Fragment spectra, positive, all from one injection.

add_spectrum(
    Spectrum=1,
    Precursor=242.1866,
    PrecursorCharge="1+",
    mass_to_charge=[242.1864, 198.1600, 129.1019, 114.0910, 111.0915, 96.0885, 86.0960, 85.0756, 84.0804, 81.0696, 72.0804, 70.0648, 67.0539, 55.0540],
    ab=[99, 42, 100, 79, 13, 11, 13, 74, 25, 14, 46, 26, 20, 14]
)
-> Best ion formula, uncertain: C12H24N3O2+. Confidence 0.71. Retention time: 1.3 min.

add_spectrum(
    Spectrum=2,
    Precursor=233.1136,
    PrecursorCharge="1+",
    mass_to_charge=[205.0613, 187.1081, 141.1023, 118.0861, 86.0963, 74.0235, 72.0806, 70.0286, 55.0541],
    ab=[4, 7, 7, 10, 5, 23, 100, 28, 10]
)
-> [M+H]+ of C9H16N2O5; a weak lead is Aspartyl-Valine, CC(C)C(NC(=O)C(N)CC(=O)O)C(=O)O or something close to it. Confidence 0.66. Retention time: 1.3 min.
Candidates for C9H16N2O5 [M+H]+, with the chance of each: CC(C)C(NC(=O)CC(N)C(=O)O)C(=O)O, p=0.13; Aspartyl-Valine, CC(C)C(NC(=O)C(N)CC(=O)O)C(=O)O, p=0.13; none of these, p=0.74

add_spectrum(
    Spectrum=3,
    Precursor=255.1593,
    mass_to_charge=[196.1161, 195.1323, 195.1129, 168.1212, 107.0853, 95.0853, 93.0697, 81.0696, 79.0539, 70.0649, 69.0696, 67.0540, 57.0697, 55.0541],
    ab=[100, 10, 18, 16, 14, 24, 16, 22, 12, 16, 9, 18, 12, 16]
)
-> By mass alone: 107.0853 C8H11+, 95.0853 C7H11+, 93.0697 C7H9+, 81.0696 C6H9+, 79.0539 C6H7+, 70.0649 C4H8N+, 67.0540 C5H7+, 55.0541 C4H7+. Possible markers: 70.0649 (proline immonium). Retention time: 1.3 min.

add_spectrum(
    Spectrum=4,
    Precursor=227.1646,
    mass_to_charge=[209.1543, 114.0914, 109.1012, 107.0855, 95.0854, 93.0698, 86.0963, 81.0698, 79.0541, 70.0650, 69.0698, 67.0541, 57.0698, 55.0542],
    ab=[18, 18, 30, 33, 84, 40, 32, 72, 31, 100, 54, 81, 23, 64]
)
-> Losses from the precursor: H2O to 209.1543. By mass alone: 107.0855 C8H11+, 95.0854 C7H11+, 93.0698 C7H9+, 81.0698 C6H9+, 79.0541 C6H7+, 69.0698 C5H9+, 67.0541 C5H7+, 55.0542 C4H7+. Retention time: 1.4 min.

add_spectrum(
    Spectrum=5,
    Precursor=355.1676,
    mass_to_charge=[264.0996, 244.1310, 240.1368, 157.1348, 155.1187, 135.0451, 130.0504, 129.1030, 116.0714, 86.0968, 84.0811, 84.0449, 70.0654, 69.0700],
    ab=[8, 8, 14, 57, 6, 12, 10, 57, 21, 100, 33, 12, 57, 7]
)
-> By mass alone: 130.0504 C5H8NO3+, 86.0968 C5H12N+, 84.0811 C5H10N+, 84.0449 C4H6NO+, 70.0654 C4H8N+, 69.0700 C5H9+. Possible markers: 86.0968 (leucine or isoleucine immonium), 84.0811 (lysine or pipecolate immonium), 70.0654 (proline immonium). Retention time: 1.4 min.

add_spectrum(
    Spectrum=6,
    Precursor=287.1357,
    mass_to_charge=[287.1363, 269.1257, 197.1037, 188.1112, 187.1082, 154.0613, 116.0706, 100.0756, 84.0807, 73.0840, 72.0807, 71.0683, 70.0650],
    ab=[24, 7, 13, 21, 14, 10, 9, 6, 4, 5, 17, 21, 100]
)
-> Best ion formula, uncertain: C11H19N4O5+. The call may need more than this one scan. Confidence 0.59. Retention time: 1.4 min.

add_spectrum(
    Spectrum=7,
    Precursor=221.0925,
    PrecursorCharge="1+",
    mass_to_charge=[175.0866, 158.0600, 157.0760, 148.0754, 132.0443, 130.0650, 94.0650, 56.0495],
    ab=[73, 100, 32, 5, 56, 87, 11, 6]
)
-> Tentatively Oxindolylalanine, NC(CC1C(=O)Nc2ccccc21)C(=O)O (C11H12N2O3, [M+H]+). Confidence 0.53. Retention time: 1.4 min.
Candidates for C11H12N2O3 [M+H]+, with the chance of each: Oxindolylalanine, NC(CC1C(=O)Nc2ccccc21)C(=O)O, p=0.53; O=C(O)C1CC2c3ccccc3NOC2N1, p=0.04; 2-(3-amino-2-oxo-3,4-dihydro-1H-quinolin-4-yl)acetic acid, NC1C(=O)Nc2ccccc2C1CC(=O)O, p=0.04; O=C(O)C1CC2(O)c3ccccc3NC2N1, p=0.03; none of these, p=0.36

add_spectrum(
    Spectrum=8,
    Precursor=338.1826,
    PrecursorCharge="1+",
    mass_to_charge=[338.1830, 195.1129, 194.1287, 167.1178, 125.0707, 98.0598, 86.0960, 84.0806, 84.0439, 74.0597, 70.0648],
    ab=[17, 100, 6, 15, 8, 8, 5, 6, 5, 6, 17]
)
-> Best ion formula, uncertain: C15H24N5O4+. This scan alone may not settle the call. Confidence 0.76. Retention time: 1.4 min.

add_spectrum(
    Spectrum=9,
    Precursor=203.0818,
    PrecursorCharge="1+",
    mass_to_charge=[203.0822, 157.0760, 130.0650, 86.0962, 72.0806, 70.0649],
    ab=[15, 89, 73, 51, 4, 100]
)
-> Composition C11H11N2O2+; not identified further. Confidence 1.00. Retention time: 1.4 min.

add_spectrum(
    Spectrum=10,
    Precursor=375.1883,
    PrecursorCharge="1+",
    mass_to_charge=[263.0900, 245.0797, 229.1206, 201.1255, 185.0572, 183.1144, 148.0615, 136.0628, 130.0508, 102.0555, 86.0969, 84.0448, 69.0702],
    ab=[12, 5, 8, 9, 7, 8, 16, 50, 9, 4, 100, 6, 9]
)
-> C15H27N4O7+; most likely C15H26N4O7 as [M+H]+. No structure assigned. This scan alone may not settle the call. Confidence 0.81. Retention time: 1.4 min.

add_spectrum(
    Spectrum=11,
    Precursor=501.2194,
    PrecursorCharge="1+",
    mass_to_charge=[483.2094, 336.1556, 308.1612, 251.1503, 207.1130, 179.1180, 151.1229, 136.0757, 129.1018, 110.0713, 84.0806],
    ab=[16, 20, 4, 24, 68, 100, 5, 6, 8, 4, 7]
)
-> Tentative formulas, best first: C21H33N4O10+ (98% of fragment height). Top candidate: [M+H]+ of C21H32N4O10. By mass alone: 151.1229 C9H15N2+, 136.0757 C8H10NO+, 84.0806 C5H10N+. Retention time: 1.4 min.

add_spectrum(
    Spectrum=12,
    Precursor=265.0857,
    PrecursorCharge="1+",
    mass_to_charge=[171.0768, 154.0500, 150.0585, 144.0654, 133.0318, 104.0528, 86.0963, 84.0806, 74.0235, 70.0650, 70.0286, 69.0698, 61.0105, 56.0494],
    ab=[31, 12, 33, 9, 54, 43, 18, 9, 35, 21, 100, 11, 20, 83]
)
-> Tentatively CSCCC(NC(=O)CC(N)C(=O)O)C(=O)O (C9H16N2O5S, [M+H]+). Confidence 0.67. Retention time: 1.4 min.
Candidates for C9H16N2O5S [M+H]+, with the chance of each: CSCCC(NC(=O)CC(N)C(=O)O)C(=O)O, p=0.67; Asp-Met, CSCCC(NC(=O)C(N)CC(=O)O)C(=O)O, p=0.04; none of these, p=0.29

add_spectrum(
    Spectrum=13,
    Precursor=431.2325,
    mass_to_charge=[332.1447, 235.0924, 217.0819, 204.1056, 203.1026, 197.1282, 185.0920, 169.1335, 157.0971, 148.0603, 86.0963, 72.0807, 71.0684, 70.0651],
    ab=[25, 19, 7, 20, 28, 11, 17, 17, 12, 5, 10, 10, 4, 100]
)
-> C18H32N5O7+; most likely C18H31N5O7 as [M+H]+. No structure assigned. What was isolated is the M+1 isotope of that ion. Confidence 0.79. Retention time: 1.4 min.

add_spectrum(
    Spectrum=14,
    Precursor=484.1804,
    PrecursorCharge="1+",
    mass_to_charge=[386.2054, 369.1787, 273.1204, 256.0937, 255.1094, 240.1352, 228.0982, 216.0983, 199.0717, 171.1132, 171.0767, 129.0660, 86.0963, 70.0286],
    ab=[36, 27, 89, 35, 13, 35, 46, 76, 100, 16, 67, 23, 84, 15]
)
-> C18H31KN5O8+; most likely C18H31N5O8 as [M+K]+. No structure assigned. This ion alone may not settle the call. Confidence 0.78. Retention time: 1.4 min.

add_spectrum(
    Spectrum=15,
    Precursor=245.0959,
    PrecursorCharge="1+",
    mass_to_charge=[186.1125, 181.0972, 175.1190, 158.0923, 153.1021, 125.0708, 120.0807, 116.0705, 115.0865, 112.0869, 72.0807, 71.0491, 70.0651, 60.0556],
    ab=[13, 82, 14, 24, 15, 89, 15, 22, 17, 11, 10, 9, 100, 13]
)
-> [M+H]+ of C10H16N2O3S; a weak lead is Cyclo(L-Pro-OMet), C[S+]([O-])CCC1NC(=O)C2CCCN2C1=O or something close to it. Class: Carboxylic acids and derivatives. Confidence 0.58. Retention time: 1.5 min.
Candidates for C10H16N2O3S [M+H]+, with the chance of each: Cyclo(L-Pro-OMet), C[S+]([O-])CCC1NC(=O)C2CCCN2C1=O, p=0.58; none of these, p=0.42

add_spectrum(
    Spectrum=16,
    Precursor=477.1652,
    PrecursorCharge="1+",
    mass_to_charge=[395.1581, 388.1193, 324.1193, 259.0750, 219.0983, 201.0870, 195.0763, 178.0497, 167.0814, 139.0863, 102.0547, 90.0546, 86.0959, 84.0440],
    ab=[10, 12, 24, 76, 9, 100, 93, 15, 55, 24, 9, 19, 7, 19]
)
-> C18H29N4O9S+; most likely C18H28N4O9S as [M+H]+. No structure assigned. Confidence 0.82. Retention time: 1.5 min.
Candidates for C18H28N4O9S [M+H]+, with the chance of each: CC(NC(=O)C(CCC(=O)O)NC(=O)C(CCS(C)=O)NC(=O)C1CCC(=O)N1)C(=O)O (in silico), p=0.10; none of these, p=0.90

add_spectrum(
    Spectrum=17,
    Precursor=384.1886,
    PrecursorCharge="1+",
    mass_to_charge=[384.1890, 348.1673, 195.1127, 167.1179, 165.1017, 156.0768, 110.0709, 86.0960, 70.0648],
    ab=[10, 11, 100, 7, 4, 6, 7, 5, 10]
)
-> Best ion formula, uncertain: C16H26N5O6+. This ion alone may not settle the call. Confidence 0.50. Retention time: 1.5 min.

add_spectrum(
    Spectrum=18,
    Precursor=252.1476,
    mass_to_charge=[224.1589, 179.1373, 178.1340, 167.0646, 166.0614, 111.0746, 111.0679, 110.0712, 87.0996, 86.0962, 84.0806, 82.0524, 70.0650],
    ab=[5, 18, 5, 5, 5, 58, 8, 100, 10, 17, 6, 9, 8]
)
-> By mass alone: 110.0712 C5H8N3+, 86.0962 C5H12N+, 84.0806 C5H10N+, 70.0650 C4H8N+. Possible markers: 110.0712 (histidine immonium), 86.0962 (leucine or isoleucine immonium). Retention time: 1.5 min.

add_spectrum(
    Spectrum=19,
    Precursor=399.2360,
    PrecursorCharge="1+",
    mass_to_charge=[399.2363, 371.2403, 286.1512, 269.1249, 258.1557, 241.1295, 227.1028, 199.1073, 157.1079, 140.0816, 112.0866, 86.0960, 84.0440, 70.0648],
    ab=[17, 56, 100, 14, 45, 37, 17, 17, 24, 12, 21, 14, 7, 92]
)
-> Best ion formula, uncertain: C17H31N6O5+. Confidence 0.54. Retention time: 1.5 min.

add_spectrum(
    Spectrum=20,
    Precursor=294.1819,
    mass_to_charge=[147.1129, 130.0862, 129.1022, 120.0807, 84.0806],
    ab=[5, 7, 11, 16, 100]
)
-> [M+H]+ of C15H23N3O3; a weak lead is Lysylphenylalanine, NCCCCC(N)C(=O)NC(Cc1ccccc1)C(=O)O or something close to it. Class: Carboxylic acids and derivatives. Confidence 0.58. Retention time: 1.5 min.
Candidates for C15H23N3O3 [M+H]+, with the chance of each: Lysylphenylalanine, NCCCCC(N)C(=O)NC(Cc1ccccc1)C(=O)O, p=0.58; phenylalanyllysine, NCCCCC(NC(=O)C(N)Cc1ccccc1)C(=O)O, p=0.06; none of these, p=0.36

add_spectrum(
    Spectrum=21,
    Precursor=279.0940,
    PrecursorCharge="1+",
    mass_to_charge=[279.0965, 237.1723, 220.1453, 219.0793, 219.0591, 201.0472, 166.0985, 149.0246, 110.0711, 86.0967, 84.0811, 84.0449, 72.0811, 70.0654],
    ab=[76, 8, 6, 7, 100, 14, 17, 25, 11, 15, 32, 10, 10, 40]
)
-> Losses from the precursor: C6H6 to 201.0472. By mass alone: 86.0967 C5H12N+, 84.0811 C5H10N+, 84.0449 C4H6NO+, 72.0811 C4H10N+, 70.0654 C4H8N+. Possible markers: 84.0811 (lysine or pipecolate immonium), 70.0654 (proline immonium). Retention time: 1.5 min.

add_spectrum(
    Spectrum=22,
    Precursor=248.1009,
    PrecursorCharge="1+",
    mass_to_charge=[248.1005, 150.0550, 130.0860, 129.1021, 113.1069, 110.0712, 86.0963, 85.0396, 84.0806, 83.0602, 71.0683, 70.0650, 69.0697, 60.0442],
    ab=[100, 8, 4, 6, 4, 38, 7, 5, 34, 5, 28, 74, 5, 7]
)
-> C10H15N3NaO3+; most likely C10H15N3O3 as [M+Na]+. No structure assigned. Class: Carboxylic acids and derivatives. This ion alone may not settle the call. Confidence 0.81. Retention time: 1.5 min.

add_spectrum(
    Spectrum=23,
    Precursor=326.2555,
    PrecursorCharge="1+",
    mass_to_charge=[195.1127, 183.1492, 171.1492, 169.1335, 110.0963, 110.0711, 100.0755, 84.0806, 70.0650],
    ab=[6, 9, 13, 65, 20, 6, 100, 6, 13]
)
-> Tentative formulas, best first: C16H32N5O2+ (97% of fragment height). By mass alone: 171.1492 C9H19N2O+, 169.1335 C9H17N2O+, 110.0963 C7H12N+, 110.0711 C5H8N3+, 100.0755 C5H10NO+, 84.0806 C5H10N+, 70.0650 C4H8N+. Retention time: 1.5 min.

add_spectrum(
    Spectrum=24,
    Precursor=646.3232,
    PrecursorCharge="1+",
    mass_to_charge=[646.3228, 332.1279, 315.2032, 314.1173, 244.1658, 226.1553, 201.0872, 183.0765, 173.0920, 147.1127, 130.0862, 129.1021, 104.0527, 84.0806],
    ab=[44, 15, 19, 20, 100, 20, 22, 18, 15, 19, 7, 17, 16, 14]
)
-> [M+H]+ of C27H47N7O9S; probably CSCCC(NC(=O)C(C)NC(=O)C(N)CCC(=O)O)C(=O)NC(C)C(=O)N1CCCC1C(=O)NC(CCCCN)C(=O)O or a near isomer. Class: Polypeptides. Confidence 0.74. Retention time: 1.6 min.
Candidates for C27H47N7O9S [M+H]+, with the chance of each: CSCCC(NC(=O)C(C)NC(=O)C(N)CCC(=O)O)C(=O)NC(C)C(=O)N1CCCC1C(=O)NC(CCCCN)C(=O)O, p=0.74; none of these, p=0.26

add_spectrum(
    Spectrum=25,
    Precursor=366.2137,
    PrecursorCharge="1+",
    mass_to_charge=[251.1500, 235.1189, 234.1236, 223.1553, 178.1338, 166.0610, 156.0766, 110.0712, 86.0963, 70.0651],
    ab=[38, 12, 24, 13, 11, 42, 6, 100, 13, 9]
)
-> [M+H]+ of C17H27N5O4; a weak lead is CC(C)CC(N)C(=O)NC(Cc1cnc[nH]1)C(=O)N1CCCC1C(=O)O or something close to it. Confidence 0.53. Retention time: 1.6 min.
Candidates for C17H27N5O4 [M+H]+, with the chance of each: CC(C)CC(N)C(=O)NC(Cc1cnc[nH]1)C(=O)N1CCCC1C(=O)O, p=0.37; CCC(C)C(N)C(=O)NC(Cc1cnc[nH]1)C(=O)N1CCCC1C(=O)O, p=0.17; none of these, p=0.46

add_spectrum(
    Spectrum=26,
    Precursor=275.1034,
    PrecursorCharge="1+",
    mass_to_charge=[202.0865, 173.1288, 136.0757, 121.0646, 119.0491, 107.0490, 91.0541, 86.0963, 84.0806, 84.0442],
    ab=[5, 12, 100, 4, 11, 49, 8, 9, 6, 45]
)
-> Best ion formula, uncertain: C14H15N2O4+. Confidence 0.81. Retention time: 1.6 min.

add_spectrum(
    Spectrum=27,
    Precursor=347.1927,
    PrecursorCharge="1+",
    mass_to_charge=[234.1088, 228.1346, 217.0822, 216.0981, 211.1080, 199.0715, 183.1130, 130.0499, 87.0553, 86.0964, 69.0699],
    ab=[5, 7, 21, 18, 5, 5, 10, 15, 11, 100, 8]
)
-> [M+H]+ of C14H26N4O6; a weak lead is Ile-Asn-Thr, CCC(C)C(N)C(=O)NC(CC(N)=O)C(=O)NC(C(=O)O)C(C)O or something close to it. Class: Polypeptides. Confidence 0.52. Retention time: 1.6 min.
Candidates for C14H26N4O6 [M+H]+, with the chance of each: Ile-Asn-Thr, CCC(C)C(N)C(=O)NC(CC(N)=O)C(=O)NC(C(=O)O)C(C)O, p=0.42; Leu-Asn-Thr, CC(C)CC(N)C(=O)NC(CC(N)=O)C(=O)NC(C(=O)O)C(C)O, p=0.07; none of these, p=0.51

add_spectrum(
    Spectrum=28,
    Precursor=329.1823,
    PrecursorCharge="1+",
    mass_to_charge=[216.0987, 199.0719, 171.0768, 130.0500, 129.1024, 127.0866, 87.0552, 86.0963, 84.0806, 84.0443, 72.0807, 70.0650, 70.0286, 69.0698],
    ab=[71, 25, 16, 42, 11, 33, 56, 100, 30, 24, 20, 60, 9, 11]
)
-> C14H25N4O5+; most likely C14H24N4O5 as [M+H]+. No structure assigned. Confidence 0.81. Retention time: 1.6 min.

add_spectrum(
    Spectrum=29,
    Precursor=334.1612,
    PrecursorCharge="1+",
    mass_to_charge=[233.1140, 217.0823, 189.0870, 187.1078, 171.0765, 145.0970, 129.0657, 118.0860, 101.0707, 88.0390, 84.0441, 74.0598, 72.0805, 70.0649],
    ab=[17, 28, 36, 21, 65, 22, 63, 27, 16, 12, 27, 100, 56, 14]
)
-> [M+H]+ of C13H23N3O7; a weak lead is Thr-Asp-Val, CC(C)C(NC(=O)C(CC(=O)O)NC(=O)C(N)C(C)O)C(=O)O or something close to it. Confidence 0.52. Retention time: 1.6 min.
Candidates for C13H23N3O7 [M+H]+, with the chance of each: Thr-Asp-Val, CC(C)C(NC(=O)C(CC(=O)O)NC(=O)C(N)C(C)O)C(=O)O, p=0.38; none of these, p=0.62

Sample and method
Source: Escherichia coli
MS platform: Orbitrap ID-X
Study design: Lasso peptide biosynthetic gene clusters were expressed in heterologous hosts (Burkholderia, Escherichia coli, Streptomyces coelicolor). Cultures were grown in different media and extracted with several methods, with empty-vector strains as controls.
Method: Orbitrap ID-X LC-MS/MS
Medium: LB
Extract: methanol pellet extraction
Title: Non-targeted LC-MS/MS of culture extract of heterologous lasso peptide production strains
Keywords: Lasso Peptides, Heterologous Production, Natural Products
